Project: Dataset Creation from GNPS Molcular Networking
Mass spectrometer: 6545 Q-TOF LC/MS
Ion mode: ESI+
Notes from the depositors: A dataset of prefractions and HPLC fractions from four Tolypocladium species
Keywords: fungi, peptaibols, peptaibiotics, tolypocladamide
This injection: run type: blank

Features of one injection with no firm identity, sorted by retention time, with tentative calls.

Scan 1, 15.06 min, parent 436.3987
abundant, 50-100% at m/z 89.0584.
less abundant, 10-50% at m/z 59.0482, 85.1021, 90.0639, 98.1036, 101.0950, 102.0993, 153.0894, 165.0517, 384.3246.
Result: Tentative composition C24H54NO5+. A better scan would help confirm this.

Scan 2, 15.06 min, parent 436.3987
abundant, 50-100% at m/z 57.0702 [C4H9+].
less abundant, 10-50% at m/z 83.0849 [C6H11+], 85.0992, 89.0609.
low abundance, 0-10% at m/z 55.0534 [C4H7+], 58.0744, 71.0848 [C5H11+], 265.1237, 324.1372.
Result: Tentative composition C24H54NO5+. A better scan would help confirm this.
Candidates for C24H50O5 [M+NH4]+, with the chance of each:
  30% 2-[2-[2-(2-hexadecoxyethoxy)ethoxy]ethoxy]ethanol, CCCCCCCCCCCCCCCCOCCOCCOCCOCCO
  70% not listed

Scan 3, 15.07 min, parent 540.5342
abundant, 50-100% at m/z 57.0701 [C4H9+], 71.0852 [C5H11+], 131.0689, 256.2620 [C16H34NO+], 283.2627 [C18H35O2+], 311.2934 [C20H39O2+], 312.2976.
less abundant, 10-50% at m/z 185.0943, 284.2608, 284.2969.
Result: Tentative composition C34H70NO3+.
Candidates, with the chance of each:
  7% 2-[dodecyl(2-hydroxyethyl)amino]ethyl octadecanoate, CCCCCCCCCCCCCCCCCC(=O)OCCN(CCO)CCCCCCCCCCCC as [M+H]+
  4% heptadecanoyl heptadecanoate, CCCCCCCCCCCCCCCCC(=O)OC(=O)CCCCCCCCCCCCCCCC as [M+NH4]+
  89% not listed

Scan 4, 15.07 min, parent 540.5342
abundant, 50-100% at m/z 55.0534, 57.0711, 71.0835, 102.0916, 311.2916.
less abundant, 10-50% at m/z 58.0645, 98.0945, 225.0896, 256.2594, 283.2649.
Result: Tentative composition C34H70NO3+.

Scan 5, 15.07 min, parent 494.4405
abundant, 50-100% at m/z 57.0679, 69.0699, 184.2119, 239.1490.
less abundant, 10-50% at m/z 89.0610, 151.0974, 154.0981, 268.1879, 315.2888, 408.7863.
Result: Tentative composition C27H60NO6+. A better scan would help confirm this.

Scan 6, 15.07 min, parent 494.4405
abundant, 50-100% at m/z 57.0706 [C4H9+], 89.0590.
less abundant, 10-50% at m/z 59.0485 [C3H7O+], 71.0857 [C5H11+], 73.0646 [C4H9O+], 101.0964 [C6H13O+], 169.0627, 260.1157, 275.8105, 287.1430.
Result: Likely formula C27H56O6 ([M+NH4]+, ion C27H60NO6+).
Candidates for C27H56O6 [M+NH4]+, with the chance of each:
  10% CCCCCCCCCCCCCCCCCOCCOCCOCCOCCOCCO
  5% CCCCCCCCCCCCCOCCOCCOCCOCCOCCOCCCC
  85% not listed

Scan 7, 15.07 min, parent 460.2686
abundant, 50-100% at m/z 119.0849 [C9H11+].
less abundant, 10-50% at m/z 120.0881, 124.0799, 135.0806 [C9H11O+], 281.1343.
low abundance, 0-10% at m/z 73.0465, 107.0851 [C8H11+], 177.1760, 377.1792, 400.9814.
Result: The ion is C26H38NO6+. A better scan would help confirm this.

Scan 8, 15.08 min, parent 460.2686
abundant, 50-100% at m/z 119.0847 [C9H11+].
less abundant, 10-50% at m/z 73.0470, 107.0851 [C8H11+], 136.0829.
low abundance, 0-10% at m/z 57.0703 [C4H9+], 103.0740, 128.9504, 326.9642, 386.9668, 387.9700.
Result: Tentative composition C26H38NO6+. A better scan would help confirm this.

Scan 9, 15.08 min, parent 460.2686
abundant, 50-100% at m/z 73.0466, 119.0847 [C9H11+].
less abundant, 10-50% at m/z 87.0429 [C4H7O2+], 89.0577, 105.0704 [C8H9+], 107.0857 [C8H11+], 327.9645.
low abundance, 0-10% at m/z 344.9173, 386.9334, 407.1696.
Result: Tentative composition C26H38NO6+. A better scan would help confirm this.

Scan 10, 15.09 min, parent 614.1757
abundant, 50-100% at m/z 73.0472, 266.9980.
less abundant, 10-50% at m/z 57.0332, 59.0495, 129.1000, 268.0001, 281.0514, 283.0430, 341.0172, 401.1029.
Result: Reads as siloxane background ion. A better scan would help confirm this.

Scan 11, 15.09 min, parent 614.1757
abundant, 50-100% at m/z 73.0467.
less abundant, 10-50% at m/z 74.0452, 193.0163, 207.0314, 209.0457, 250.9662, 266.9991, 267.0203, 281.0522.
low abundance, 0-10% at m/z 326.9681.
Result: Reads as siloxane background ion.

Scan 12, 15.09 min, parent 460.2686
abundant, 50-100% at m/z 119.0847 [C9H11+], 120.0894.
less abundant, 10-50% at m/z 71.0850 [C5H11+], 103.0395 [C4H7O3+], 109.0998, 133.0862, 135.0803 [C9H11O+], 147.0650 [C6H11O4+], 377.2239, 386.9656.
Result: Tentative composition C26H38NO6+. A better scan would help confirm this.

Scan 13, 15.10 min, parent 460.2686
abundant, 50-100% at m/z 107.0858 [C8H11+].
less abundant, 10-50% at m/z 61.0269, 119.0856 [C9H11+], 135.0090, 135.0817, 151.0840, 387.9343, 398.9678, 431.8983.
low abundance, 0-10% at m/z 326.9660.
Result: The ion is C26H38NO6+. A better scan would help confirm this.

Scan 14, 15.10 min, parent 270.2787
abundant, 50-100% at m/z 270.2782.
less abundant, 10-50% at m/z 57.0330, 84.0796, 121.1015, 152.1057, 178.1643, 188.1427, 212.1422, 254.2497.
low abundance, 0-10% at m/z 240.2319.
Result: The ion is C17H36NO+. A better scan would help confirm this.

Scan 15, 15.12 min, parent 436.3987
abundant, 50-100% at m/z 57.0699 [C4H9+], 89.0598.
less abundant, 10-50% at m/z 55.0540 [C4H7+], 58.0718, 71.0855 [C5H11+], 73.0645 [C4H9O+], 87.0424, 100.1110.
low abundance, 0-10% at m/z 85.0655 [C5H9O+], 186.0473.
Result: Likely 2-[2-[2-(2-hexadecoxyethoxy)ethoxy]ethoxy]ethanol, CCCCCCCCCCCCCCCCOCCOCCOCCOCCO or a close isomer (C24H50O5, [M+NH4]+).
Candidates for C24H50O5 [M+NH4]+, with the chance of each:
  72% 2-[2-[2-(2-hexadecoxyethoxy)ethoxy]ethoxy]ethanol, CCCCCCCCCCCCCCCCOCCOCCOCCOCCO
  28% not listed

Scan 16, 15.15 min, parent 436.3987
abundant, 50-100% at m/z 89.0594.
less abundant, 10-50% at m/z 71.0864 [C5H11+], 85.1019 [C6H13+], 97.1013 [C7H13+], 101.0958 [C6H13O+], 133.0859, 134.0771, 195.1229 [C8H19O5+], 251.1842 [C12H27O5+ loss of C12H27N], 278.2053.
Result: Likely formula C24H50O5 ([M+NH4]+, ion C24H54NO5+).
Candidates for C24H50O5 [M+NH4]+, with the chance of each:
  48% 2-[2-[2-(2-hexadecoxyethoxy)ethoxy]ethoxy]ethanol, CCCCCCCCCCCCCCCCOCCOCCOCCOCCO
  52% not listed

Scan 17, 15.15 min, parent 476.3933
abundant, 50-100% at m/z 57.0700 [C4H9+], 229.1421 [C12H21O4+].
less abundant, 10-50% at m/z 71.0844 [C5H11+], 73.0291 [C3H5O2+], 81.0702 [C6H9+], 89.0604, 93.0712, 97.1014 [C7H13+], 230.1482, 273.1691.
Result: [M+NH4]+ of C26H50O6; a weak lead is bis(2-hexoxyethyl) decanedioate, CCCCCCOCCOC(=O)CCCCCCCCC(=O)OCCOCCCCCC or something close to it.

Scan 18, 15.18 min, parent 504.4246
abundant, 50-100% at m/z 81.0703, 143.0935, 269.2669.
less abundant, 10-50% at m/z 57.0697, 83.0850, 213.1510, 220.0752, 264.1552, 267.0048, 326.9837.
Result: Small ions: 83.0850 C6H11+, 81.0703 C6H9+, 57.0697 C4H9+. Formula: undetermined. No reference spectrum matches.

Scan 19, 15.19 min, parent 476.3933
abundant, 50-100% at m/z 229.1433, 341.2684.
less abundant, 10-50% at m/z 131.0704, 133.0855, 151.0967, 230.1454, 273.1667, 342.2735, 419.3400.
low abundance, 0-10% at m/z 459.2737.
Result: Likely formula C26H50O6 ([M+NH4]+, ion C26H54NO6+). Some main peaks are unassigned, so the spectrum may be mixed.

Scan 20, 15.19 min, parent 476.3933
abundant, 50-100% at m/z 229.1437 [C12H21O4+].
less abundant, 10-50% at m/z 57.0340 [C3H5O+], 57.0707 [C4H9+], 69.0702 [C5H9+], 71.0848 [C5H11+], 107.0850 [C8H11+], 121.1011 [C9H13+], 139.1105, 208.9005, 230.1476.
Result: Tentative composition C26H54NO6+.
Candidates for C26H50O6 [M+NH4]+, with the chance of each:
  27% bis(2-hexoxyethyl) decanedioate, CCCCCCOCCOC(=O)CCCCCCCCC(=O)OCCOCCCCCC
  73% not listed

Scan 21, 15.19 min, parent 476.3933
abundant, 50-100% at m/z 57.0703 [C4H9+], 69.0695 [C5H9+], 71.0852 [C5H11+], 73.0465, 99.0435 [C5H7O2+].
less abundant, 10-50% at m/z 56.0564, 81.0697 [C6H9+], 89.0601, 123.0794 [C8H11O+], 213.1459.
Result: The ion is C26H54NO6+. A better scan would help confirm this.

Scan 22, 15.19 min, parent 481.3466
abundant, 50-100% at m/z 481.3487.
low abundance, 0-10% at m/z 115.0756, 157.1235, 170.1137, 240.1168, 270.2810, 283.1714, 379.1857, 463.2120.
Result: Tentative composition C26H50NaO6+. Another ion of the same compound would help confirm this.

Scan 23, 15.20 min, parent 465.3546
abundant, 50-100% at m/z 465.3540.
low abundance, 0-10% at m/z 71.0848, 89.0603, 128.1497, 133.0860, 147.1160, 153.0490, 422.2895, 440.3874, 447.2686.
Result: Small ions: 147.1160 C11H15+, 133.0860 C6H13O3+, 89.0603 C4H9O2+, 71.0848 C5H11+. Often a marker: 133.0860 (polyethylene glycol unit), 89.0603 (polyethylene glycol unit); isomers are possible. Formula: undetermined. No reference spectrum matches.

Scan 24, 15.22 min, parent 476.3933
abundant, 50-100% at m/z 69.0707 [C5H9+].
less abundant, 10-50% at m/z 55.0537 [C4H7+], 57.0696 [C4H9+], 73.0476, 79.0543 [C6H7+], 93.0725, 370.9404, 393.3290.
low abundance, 0-10% at m/z 442.9405.
Result: [M+NH4]+ of C26H50O6; a weak lead is bis(2-hexoxyethyl) decanedioate, CCCCCCOCCOC(=O)CCCCCCCCC(=O)OCCOCCCCCC or something close to it. A better scan would help confirm this.

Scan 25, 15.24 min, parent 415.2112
abundant, 50-100% at m/z 119.0853 [C9H11+].
less abundant, 10-50% at m/z 97.0993, 147.0645 [C6H11O4+], 400.9841.
low abundance, 0-10% at m/z 97.0281 [C5H5O2+], 133.0665, 281.2664, 330.9636, 337.1204, 397.1584.
Result: Tentative composition C24H31O6+.
Candidates, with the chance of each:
  17% Schizandrin, COc1cc2c(c(OC)c1OC)-c1c(cc(OC)c(OC)c1OC)CC(C)(O)C(C)C2 as [M+H-H2O]+
  6% CCc1ccc(C2OC3COC(c4ccc(CC)cc4)OC3C(C(O)CO)O2)cc1 as [M+H]+
  5% Dimethyldibenzylidene sorbitol, Cc1ccc(C2OC3COC(c4ccc(C)c(C)c4)OC3C(C(O)CO)O2)cc1C as [M+H]+
  72% not listed

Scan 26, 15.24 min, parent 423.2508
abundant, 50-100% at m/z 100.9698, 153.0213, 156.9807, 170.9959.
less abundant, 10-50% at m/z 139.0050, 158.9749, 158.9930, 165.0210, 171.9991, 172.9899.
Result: Formula: undetermined. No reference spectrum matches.

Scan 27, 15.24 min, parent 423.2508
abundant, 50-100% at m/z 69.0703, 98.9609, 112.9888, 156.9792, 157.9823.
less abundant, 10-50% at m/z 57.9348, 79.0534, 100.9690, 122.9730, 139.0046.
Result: Small ions: 79.0534 C6H7+, 69.0703 C5H9+. Formula: undetermined. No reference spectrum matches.

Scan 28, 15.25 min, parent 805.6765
abundant, 50-100% at m/z 184.0745 [C12H10NO+].
less abundant, 10-50% at m/z 57.0707 [C4H9+], 58.0666, 73.0640 [C4H9O+], 185.0757.
low abundance, 0-10% at m/z 98.0966 [C6H12N+], 208.0011 [C5H7NO6P+], 436.1703, 455.1368, 624.5049.
Result: Likely the lipid PC O-37:1 (C45H90NO7P, [M+NH4]+).

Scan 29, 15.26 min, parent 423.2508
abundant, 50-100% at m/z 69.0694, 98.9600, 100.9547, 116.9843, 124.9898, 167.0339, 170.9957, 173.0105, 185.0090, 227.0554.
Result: Small ions: 69.0694 C5H9+. Formula: undetermined. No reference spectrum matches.

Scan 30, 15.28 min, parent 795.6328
abundant, 50-100% at m/z 86.0959 [C5H12N+].
less abundant, 10-50% at m/z 57.0704 [C4H9+], 71.0854 [C5H11+], 87.0990, 107.0836, 146.9818 [C2H5NaO4P+], 184.0721, 265.2090, 612.5619.
low abundance, 0-10% at m/z 79.0524.
Result: A weak lead: SM 39:1;O2, C44H89N2O6P, [M+Na]+. A better scan would help confirm this.

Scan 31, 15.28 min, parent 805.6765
abundant, 50-100% at m/z 184.0727 [C5H15NO4P+].
less abundant, 10-50% at m/z 83.0850 [C6H11+], 86.0982, 87.1005, 98.1049, 124.9988, 147.9852, 313.0840, 760.4887.
low abundance, 0-10% at m/z 146.9804.
Result: Likely formula C45H90NO7P ([M+NH4]+, ion C45H94N2O7P+).

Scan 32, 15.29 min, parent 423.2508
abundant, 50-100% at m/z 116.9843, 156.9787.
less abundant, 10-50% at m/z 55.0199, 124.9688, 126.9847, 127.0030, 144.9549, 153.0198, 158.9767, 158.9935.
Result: Small ions: 127.0030 C5H3O4+. Formula: undetermined. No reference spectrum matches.

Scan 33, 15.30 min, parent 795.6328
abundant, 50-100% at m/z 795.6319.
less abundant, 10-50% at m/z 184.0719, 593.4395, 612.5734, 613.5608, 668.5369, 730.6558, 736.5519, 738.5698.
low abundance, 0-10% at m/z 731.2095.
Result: Tentative composition C44H89N2NaO6P+. A better scan would help confirm this.

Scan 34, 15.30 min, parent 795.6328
abundant, 50-100% at m/z 57.0699 [C4H9+], 612.5723 [C41H74NO2+ loss of C3H15NNaO4P], 613.5675.
less abundant, 10-50% at m/z 146.9805, 162.9560, 184.0710, 572.5738, 614.5832, 736.5602 [C41H80NNaO6P+ loss of C3H9N], 737.5599 [C40H79N2NaO6P+ loss of C4H10].
Result: Likely formula C44H89N2O6P ([M+Na]+, ion C44H89N2NaO6P+).
